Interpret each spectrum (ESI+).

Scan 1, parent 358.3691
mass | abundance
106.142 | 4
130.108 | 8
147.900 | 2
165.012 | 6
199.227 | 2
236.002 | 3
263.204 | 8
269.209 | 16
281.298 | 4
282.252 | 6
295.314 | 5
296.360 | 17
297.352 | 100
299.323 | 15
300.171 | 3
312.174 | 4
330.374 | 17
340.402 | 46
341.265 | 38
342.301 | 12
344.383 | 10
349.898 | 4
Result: [M+NH4]+ of C22H44O2; a weak lead is Butyl stearate, CCCCCCCCCCCCCCCCCC(=O)OCCCC or something close to it. tR 528 s.

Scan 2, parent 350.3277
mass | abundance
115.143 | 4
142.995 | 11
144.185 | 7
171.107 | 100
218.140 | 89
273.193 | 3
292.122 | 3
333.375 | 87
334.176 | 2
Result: Tentative composition C19H44NO4+. Another ion of the same compound would help confirm this. Much of the strong signal is not assigned to this ion. tR 531 s.

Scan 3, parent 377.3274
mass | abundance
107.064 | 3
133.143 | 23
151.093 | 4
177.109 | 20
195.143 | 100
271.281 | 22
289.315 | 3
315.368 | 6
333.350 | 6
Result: Ion formula C21H45O5+; adduct and structure open. A better scan would help confirm this. Much of the strong signal is not assigned to this ion. tR 515 s.

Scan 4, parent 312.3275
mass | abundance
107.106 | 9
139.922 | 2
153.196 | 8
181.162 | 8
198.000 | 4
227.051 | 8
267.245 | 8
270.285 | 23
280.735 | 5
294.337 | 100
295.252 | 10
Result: Ion formula C20H42NO+; adduct and structure open. A better scan would help confirm this. Much of the strong signal is not assigned to this ion. tR 513 s.

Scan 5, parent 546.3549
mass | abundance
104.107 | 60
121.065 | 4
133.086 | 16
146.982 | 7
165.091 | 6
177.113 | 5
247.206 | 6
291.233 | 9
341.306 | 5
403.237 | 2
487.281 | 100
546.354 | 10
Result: A weak lead: LPC 18:0, C26H54NO7P, [M+Na]+. Confidence 0.70. tR 560 s.
Assigned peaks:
  m/z 546.354 precursor
  m/z 487.281 C23H45NaO7P+
  m/z 341.306 C21H41O3+
  m/z 291.233 C19H31O2+
  m/z 247.206 C17H27O+
  m/z 165.091 C10H13O2+
  m/z 146.982 C2H5NaO4P+
  m/z 121.065 C8H9O+
  m/z 104.107 C5H14NO+

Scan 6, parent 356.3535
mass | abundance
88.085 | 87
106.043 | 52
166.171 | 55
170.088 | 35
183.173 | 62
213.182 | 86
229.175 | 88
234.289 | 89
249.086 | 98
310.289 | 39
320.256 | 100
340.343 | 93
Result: Ion formula C22H46NO2+; adduct and structure open. Much of the strong signal is not assigned to this ion. tR 557 s.

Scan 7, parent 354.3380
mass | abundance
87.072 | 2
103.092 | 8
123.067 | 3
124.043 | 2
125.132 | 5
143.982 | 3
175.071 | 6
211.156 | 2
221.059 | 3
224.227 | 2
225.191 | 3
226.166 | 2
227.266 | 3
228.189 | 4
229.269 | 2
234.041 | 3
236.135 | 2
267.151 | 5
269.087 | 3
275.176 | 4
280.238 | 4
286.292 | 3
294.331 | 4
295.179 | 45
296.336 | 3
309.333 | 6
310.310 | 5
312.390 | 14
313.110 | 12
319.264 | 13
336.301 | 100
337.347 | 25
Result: Tentative composition C22H44NO2+. Much of the strong signal is not assigned to this ion. tR 535 s.

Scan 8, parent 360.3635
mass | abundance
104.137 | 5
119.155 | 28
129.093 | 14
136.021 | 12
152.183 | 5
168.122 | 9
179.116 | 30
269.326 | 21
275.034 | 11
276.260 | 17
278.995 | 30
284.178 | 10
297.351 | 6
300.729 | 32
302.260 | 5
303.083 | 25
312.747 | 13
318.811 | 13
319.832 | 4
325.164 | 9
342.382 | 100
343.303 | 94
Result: Tentative composition C25H46N+. Much of the strong signal is not assigned to this ion. tR 556 s.

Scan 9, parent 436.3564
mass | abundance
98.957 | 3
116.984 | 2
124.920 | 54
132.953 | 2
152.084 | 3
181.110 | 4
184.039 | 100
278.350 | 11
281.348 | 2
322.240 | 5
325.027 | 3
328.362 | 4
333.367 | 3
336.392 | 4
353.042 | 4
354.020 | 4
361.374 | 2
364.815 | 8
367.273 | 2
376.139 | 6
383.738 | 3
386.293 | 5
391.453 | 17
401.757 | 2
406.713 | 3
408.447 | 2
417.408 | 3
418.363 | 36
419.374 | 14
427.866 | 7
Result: Ion formula C23H51NO4P+; adduct and structure open. A better scan would help confirm this. Much of the strong signal is not assigned to this ion. tR 565 s.

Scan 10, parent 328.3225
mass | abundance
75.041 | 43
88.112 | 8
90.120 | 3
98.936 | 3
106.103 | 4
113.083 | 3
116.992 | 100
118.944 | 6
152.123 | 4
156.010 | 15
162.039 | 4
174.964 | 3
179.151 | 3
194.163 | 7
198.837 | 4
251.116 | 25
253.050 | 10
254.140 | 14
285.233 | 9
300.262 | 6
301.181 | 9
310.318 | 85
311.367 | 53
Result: Tentative composition C20H42NO2+. Much of the strong signal is not assigned to this ion. tR 550 s.

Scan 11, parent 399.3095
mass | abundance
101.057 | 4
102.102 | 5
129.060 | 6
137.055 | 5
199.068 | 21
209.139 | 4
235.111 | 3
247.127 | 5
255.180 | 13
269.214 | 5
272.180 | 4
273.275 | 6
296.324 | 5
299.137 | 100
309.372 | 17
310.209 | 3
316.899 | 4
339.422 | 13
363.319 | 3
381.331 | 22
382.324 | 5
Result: Ion formula C21H44NaO5+; adduct and structure open. Another ion of the same compound would help confirm this. Much of the strong signal is not assigned to this ion. tR 520 s.

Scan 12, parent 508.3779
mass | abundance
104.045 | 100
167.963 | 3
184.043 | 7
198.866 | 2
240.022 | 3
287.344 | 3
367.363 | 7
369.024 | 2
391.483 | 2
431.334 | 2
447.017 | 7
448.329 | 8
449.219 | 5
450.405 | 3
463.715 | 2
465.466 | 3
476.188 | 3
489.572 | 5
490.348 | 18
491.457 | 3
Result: Tentative composition C26H55NO6P+. Much of the strong signal is not assigned to this ion. tR 518 s.

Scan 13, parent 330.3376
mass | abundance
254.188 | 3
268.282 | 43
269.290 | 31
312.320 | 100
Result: Tentative composition C20H44NO2+. Much of the strong signal is not assigned to this ion. tR 552 s.

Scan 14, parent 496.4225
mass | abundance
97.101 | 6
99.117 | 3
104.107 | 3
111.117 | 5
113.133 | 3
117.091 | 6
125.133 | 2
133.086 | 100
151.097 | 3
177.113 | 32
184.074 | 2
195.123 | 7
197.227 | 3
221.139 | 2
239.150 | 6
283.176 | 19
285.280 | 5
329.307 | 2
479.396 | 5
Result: [M+NH4]+ of C26H54O7; a weak lead is 3,6,9,12,15,18-Hexaoxadotriacontan-1-ol, CCCCCCCCCCCCCCOCCOCCOCCOCCOCCOCCO or something close to it. Class: Organooxygen compounds. Confidence 0.50. tR 544 s.
Assigned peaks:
  m/z 479.396 C26H55O7+
  m/z 283.176 C12H27O7+
  m/z 239.150 C10H23O6+
  m/z 195.123 C8H19O5+
  m/z 117.091 C6H13O2+
  m/z 111.117 C8H15+
  m/z 97.101 C7H13+
Ranked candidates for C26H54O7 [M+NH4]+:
  3,6,9,12,15,18-Hexaoxadotriacontan-1-ol, CCCCCCCCCCCCCCOCCOCCOCCOCCOCCOCCO: 0.41
  CCCCCCCCCCCCC(C)OCCOCCOCCOCCOCCOCCO (in silico): 0.07
  not listed: 0.52

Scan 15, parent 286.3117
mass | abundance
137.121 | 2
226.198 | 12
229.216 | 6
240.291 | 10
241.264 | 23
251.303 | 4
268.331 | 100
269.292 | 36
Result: Tentative composition C18H40NO+. A better scan would help confirm this. Much of the strong signal is not assigned to this ion. tR 528 s.

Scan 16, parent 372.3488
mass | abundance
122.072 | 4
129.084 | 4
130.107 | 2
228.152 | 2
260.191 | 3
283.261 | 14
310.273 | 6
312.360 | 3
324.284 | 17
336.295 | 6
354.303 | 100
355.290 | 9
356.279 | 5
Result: Tentative composition C22H46NO3+. A better scan would help confirm this. Much of the strong signal is not assigned to this ion. tR 526 s.

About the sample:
Organism: Homo sapiens
Instrument: LTQ Orbitrap Velos
Study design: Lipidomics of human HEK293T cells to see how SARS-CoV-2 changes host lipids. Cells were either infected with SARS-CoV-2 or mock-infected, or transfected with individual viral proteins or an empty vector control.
Sample: time: 48 h; material: cells; treatment: viral protein orf6 plasmid; strain: HEK293T
Title: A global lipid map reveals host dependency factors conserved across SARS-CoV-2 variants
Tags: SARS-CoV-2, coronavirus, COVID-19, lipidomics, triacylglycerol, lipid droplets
